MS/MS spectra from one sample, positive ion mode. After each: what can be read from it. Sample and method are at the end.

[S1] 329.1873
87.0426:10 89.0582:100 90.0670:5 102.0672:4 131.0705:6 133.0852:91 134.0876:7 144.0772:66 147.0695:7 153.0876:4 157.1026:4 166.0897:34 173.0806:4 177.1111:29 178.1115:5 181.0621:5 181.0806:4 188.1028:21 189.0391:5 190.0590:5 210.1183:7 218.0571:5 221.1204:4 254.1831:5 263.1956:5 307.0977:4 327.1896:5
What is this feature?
Tentative composition C19H25N2O3+. This scan alone may not settle the call. Much of the strong signal is not assigned to this ion. tR 183 s.

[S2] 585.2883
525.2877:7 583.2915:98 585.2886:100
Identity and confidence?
Tentative composition C24H50KO13+. This scan alone may not settle the call. tR 176 s.

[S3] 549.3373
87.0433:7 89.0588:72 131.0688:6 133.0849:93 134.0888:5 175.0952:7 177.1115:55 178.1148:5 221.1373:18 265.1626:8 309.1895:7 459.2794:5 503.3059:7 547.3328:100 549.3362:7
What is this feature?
Small ions: 89.0588 C4H9O2+, 87.0433 C4H7O2+. Possible markers: 89.0588 (polyethylene glycol unit). tR 175 s.

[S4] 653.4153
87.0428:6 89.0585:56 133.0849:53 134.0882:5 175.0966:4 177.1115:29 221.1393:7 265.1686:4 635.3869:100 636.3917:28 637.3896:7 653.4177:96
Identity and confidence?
Small ions: 89.0585 C4H9O2+, 87.0428 C4H7O2+. Possible markers: 89.0585 (polyethylene glycol unit). tR 183 s.

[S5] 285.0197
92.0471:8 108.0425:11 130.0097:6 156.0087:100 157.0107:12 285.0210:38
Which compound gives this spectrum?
[M+H]+ of C10H9ClN4O2S; probably Sulfachloropyridazine, Nc1ccc(S(=O)(=O)Nc2ccc(Cl)nn2)cc1 or a near isomer. Likely class: Benzene and substituted derivatives. This scan alone may not settle the call. Estimated probability 0.82. tR 170 s.
Chance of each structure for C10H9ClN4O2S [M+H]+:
Sulfaclozine, Nc1ccc(S(=O)(=O)Nc2cncc(Cl)n2)cc1 (0.30)
Sulfachloropyridazine, Nc1ccc(S(=O)(=O)Nc2ccc(Cl)nn2)cc1 (0.23)
sulfachlorpyrazine, Nc1ccc(S(=O)(=O)Nc2cnc(Cl)cn2)cc1 (0.03)
none of these (0.44)
Annotated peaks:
285.0210 C10H10ClN4O2S+ (precursor)
108.0425 C4H4N4+•

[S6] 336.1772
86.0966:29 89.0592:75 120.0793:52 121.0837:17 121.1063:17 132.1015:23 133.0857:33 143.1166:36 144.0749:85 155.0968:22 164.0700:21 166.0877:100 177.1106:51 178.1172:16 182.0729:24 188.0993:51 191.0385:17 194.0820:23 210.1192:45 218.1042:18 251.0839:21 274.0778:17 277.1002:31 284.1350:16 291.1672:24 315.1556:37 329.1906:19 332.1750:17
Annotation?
Small ions: 133.0857 C6H13O3+, 132.1015 C6H14NO2+, 89.0592 C4H9O2+, 86.0966 C5H12N+. Possible markers: 133.0857 (polyethylene glycol unit), 89.0592 (polyethylene glycol unit), 86.0966 (leucine or isoleucine immonium). tR 186 s.

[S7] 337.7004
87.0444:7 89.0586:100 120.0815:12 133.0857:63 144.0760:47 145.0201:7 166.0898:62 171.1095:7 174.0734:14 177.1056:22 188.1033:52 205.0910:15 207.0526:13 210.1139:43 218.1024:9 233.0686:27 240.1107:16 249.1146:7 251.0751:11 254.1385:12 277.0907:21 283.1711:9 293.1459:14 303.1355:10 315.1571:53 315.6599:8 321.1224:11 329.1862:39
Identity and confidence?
Small ions: 133.0857 C6H13O3+, 89.0586 C4H9O2+, 87.0444 C4H7O2+. Possible markers: 133.0857 (polyethylene glycol unit), 89.0586 (polyethylene glycol unit). tR 184 s.

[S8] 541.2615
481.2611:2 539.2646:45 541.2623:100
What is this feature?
Tentative composition C22H46KO12+. This scan alone may not settle the call. tR 171 s.

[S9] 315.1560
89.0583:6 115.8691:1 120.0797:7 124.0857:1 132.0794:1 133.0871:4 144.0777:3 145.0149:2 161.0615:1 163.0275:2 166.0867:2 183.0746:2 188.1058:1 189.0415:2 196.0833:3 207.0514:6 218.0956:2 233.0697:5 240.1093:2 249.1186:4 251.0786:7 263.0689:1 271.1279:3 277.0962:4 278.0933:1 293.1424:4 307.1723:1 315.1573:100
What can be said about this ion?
Small ions: 132.0794 C9H10N+, 124.0857 C6H10N3+, 120.0797 C8H10N+, 89.0583 C4H9O2+. Possible markers: 120.0797 (phenylalanine immonium), 89.0583 (polyethylene glycol unit). tR 180 s.

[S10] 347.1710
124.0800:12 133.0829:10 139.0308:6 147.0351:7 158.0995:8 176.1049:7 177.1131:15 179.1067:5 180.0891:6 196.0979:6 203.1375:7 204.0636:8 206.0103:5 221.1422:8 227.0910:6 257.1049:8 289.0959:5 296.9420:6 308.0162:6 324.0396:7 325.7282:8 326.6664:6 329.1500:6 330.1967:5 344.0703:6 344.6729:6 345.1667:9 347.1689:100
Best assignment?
Tentative composition C16H27O8+. This scan alone may not settle the call. tR 186 s.

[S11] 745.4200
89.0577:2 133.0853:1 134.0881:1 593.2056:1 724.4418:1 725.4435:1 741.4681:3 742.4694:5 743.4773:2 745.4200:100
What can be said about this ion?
Tentative composition C32H66NaO17+. This scan alone may not settle the call. tR 190 s.

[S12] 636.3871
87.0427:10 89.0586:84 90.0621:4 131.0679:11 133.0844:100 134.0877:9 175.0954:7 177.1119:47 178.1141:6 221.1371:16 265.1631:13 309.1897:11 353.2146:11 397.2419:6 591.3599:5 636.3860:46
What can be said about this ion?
Small ions: 89.0586 C4H9O2+, 87.0427 C4H7O2+. Possible markers: 89.0586 (polyethylene glycol unit). tR 184 s.

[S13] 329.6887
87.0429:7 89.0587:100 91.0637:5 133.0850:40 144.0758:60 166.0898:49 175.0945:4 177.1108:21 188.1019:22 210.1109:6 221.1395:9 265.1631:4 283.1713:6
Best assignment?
Small ions: 89.0587 C4H9O2+, 87.0429 C4H7O2+. Possible markers: 89.0587 (polyethylene glycol unit). tR 184 s.

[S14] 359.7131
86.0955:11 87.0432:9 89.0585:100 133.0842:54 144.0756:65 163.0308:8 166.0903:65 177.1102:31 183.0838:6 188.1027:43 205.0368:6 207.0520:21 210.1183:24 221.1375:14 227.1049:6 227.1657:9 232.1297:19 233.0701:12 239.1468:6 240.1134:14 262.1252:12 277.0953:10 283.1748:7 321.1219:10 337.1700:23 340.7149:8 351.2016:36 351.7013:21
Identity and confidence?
Small ions: 144.0756 C5H10N3O2+, 89.0585 C4H9O2+, 87.0432 C4H7O2+, 86.0955 C5H12N+. Possible markers: 89.0585 (polyethylene glycol unit). tR 188 s.

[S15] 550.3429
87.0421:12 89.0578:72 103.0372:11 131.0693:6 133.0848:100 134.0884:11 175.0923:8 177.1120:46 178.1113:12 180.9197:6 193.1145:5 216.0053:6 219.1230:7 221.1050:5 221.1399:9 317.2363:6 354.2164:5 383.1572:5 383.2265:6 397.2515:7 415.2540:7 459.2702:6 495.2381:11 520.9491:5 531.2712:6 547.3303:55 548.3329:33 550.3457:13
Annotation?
Ion formula C23H52NO13+; adduct and structure open. This scan alone may not settle the call. tR 174 s.

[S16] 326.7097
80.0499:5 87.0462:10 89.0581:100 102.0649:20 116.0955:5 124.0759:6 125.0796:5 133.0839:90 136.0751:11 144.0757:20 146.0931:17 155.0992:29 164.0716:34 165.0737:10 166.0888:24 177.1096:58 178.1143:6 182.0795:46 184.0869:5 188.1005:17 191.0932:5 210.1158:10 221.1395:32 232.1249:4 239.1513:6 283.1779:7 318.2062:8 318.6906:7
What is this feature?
Small ions: 124.0759 C7H10NO+, 102.0649 C3H8N3O+, 80.0499 C5H6N+. tR 184 s.

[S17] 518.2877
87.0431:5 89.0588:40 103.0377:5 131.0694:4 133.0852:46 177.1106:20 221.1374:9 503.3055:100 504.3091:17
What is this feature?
Small ions: 103.0377 C4H7O3+, 89.0588 C4H9O2+. Possible markers: 89.0588 (polyethylene glycol unit). tR 173 s.

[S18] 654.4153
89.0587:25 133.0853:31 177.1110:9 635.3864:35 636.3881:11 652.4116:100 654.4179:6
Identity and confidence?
Tentatively HO-PEG14-OH, OCCOCCOCCOCCOCCOCCOCCOCCOCCOCCOCCOCCOCCOCCO (C28H58O15, [M+NH4]+). What was isolated is the M+2 isotope of that ion. Estimated probability 0.64. tR 185 s.

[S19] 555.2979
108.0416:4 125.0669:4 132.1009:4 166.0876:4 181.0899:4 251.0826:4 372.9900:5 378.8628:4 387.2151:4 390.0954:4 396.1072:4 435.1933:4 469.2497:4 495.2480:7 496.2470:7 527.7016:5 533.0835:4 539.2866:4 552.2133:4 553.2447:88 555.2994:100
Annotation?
Tentative composition C23H48NaO13+. This ion alone may not settle the call. tR 174 s.

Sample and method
Species: Homo sapiens
Mass spectrometer: maXis
Study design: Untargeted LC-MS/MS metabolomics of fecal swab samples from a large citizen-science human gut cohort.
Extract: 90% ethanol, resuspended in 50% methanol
Material: feces
Clinical group: healthy
Project: AmericanGut3K dataset
